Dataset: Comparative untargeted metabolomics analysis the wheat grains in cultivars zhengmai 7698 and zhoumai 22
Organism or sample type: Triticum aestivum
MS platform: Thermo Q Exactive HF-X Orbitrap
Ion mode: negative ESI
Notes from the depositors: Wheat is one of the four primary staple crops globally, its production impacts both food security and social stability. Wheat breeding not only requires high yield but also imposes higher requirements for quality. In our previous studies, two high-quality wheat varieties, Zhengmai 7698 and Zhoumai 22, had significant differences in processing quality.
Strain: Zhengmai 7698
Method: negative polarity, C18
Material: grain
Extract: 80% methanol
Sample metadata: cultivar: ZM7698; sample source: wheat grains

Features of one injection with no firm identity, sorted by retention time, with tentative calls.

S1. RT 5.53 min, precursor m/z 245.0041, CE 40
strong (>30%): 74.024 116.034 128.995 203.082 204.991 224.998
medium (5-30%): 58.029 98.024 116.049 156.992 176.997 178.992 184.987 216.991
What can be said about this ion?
Not annotated. The spectrum may be mixed.

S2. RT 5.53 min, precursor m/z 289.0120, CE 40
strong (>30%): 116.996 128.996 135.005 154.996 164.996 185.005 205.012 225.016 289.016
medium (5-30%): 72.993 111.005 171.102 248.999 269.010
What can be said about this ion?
Not annotated. The spectrum may be mixed.

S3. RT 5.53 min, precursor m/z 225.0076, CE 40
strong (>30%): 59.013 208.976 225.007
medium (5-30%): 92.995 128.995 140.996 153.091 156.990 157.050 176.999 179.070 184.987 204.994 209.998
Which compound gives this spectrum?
Not annotated. The spectrum may be mixed.

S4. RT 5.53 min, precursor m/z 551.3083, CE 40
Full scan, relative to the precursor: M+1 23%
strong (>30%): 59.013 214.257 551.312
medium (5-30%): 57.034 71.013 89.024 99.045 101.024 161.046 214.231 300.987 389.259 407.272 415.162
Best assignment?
No confident match or formula.

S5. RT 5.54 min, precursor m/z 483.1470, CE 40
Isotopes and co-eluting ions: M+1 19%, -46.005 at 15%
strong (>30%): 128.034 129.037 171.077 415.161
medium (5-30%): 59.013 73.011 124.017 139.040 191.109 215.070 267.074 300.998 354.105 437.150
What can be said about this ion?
Unassigned.

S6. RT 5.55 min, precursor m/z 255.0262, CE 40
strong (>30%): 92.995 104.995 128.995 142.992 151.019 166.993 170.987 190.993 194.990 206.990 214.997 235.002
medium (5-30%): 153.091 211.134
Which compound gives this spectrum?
Unknown. The spectrum may be mixed.

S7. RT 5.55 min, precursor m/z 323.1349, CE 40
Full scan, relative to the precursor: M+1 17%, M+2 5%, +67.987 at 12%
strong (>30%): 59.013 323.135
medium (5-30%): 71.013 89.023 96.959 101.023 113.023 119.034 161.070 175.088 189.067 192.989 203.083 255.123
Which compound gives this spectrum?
No annotation.

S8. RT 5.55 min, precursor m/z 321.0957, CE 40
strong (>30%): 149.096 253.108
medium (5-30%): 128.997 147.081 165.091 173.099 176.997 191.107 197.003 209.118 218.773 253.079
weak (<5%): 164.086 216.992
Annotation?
Likely formula C13H18O5 ([M-H+HCOONa]-, ion C14H18NaO7-). This ion alone may not settle the call. The spectrum may be mixed.
Peak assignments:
- 147.081: C10H11O-
- 149.096: C10H13O-
- 165.091: C10H13O2-
- 191.107: C12H15O2-
- 209.118: C12H17O3-
